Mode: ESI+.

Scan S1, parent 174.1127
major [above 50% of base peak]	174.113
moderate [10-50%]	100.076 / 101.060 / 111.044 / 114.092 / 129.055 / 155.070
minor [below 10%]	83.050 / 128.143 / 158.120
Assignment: Ion C8H16NO3+, likely [M+H]+ of C8H15NO3; structure open. RT 52 s.
Fragment ions: m/z 83.050 C5H7O+ (loss of C3H9NO2); m/z 100.076 C5H10NO+ (loss of C3H6O2); m/z 101.060 C5H9O2+ (loss of C3H7NO); m/z 111.044 C6H7O2+ (loss of C2H9NO); m/z 114.092 C6H12NO+ (loss of C2H4O2); m/z 129.055 C6H9O3+ (loss of C2H7N); m/z 174.113 C8H16NO3+ (precursor)

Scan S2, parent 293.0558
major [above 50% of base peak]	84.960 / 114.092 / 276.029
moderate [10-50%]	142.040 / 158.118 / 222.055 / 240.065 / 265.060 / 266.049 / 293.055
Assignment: Reads as iron adduct ion (FeC10H18N2O3Na+). A better scan would help confirm this. RT 47 s.

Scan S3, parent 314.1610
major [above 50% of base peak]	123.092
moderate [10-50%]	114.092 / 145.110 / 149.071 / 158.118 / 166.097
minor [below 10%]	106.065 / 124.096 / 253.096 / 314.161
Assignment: Best ion formula, uncertain: C16H20N5O2+. A better scan would help confirm this. RT 51 s.
Fragment ions: m/z 106.065 C7H8N+; m/z 114.092 C6H12NO+; m/z 123.092 C7H11N2+ (loss of C9H9N3O2); m/z 145.110 C5H13N4O+ (loss of C11H7NO); m/z 149.071 C8H9N2O+ (loss of C8H11N3O); m/z 158.118 C8H16NO2+ (loss of C8H4N4); m/z 166.097 C8H12N3O+ (loss of C8H8N2O); m/z 314.161 C16H20N5O2+ (precursor)

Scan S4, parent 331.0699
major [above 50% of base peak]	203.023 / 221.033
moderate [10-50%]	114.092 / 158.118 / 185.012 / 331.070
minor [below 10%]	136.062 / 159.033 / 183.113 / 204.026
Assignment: Mass differences fit C6H10O4 to 185.012. Formula candidates: C12H16N2O7P+ (score 0.11, explains 87%). RT 50 s.

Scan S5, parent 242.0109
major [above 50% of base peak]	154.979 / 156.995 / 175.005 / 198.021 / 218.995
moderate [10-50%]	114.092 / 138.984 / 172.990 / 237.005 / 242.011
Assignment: Reads as iron adduct ion (FeC8H12NO4+). RT 49 s.

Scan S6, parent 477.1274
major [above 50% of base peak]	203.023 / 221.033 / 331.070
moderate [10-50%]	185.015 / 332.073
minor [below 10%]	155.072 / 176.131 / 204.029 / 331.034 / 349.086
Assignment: Reads as metal adduct ion. RT 53 s.

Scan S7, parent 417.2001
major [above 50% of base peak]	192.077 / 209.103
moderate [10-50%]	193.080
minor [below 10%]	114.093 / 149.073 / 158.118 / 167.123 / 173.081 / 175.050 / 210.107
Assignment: Best ion formula, uncertain: C18H25N8O4+. This ion alone may not settle the call. RT 45 s.
Fragment ions: m/z 158.118 C8H16NO2+; m/z 192.077 C9H10N3O2+; m/z 209.103 C9H13N4O2+

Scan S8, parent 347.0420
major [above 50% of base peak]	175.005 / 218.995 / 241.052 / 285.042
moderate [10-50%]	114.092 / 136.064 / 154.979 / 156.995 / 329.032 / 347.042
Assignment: Reads as metal adduct ion. RT 51 s.

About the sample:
Organism or sample type: Homo sapiens
Acquired on: Q Exactive
Study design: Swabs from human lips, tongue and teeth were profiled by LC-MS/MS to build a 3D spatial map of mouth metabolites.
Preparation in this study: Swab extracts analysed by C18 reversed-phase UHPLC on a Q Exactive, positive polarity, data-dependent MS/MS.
Material: mouth swab
Method: C18 RP-UHPLC, Q Exactive, positive mode
Title: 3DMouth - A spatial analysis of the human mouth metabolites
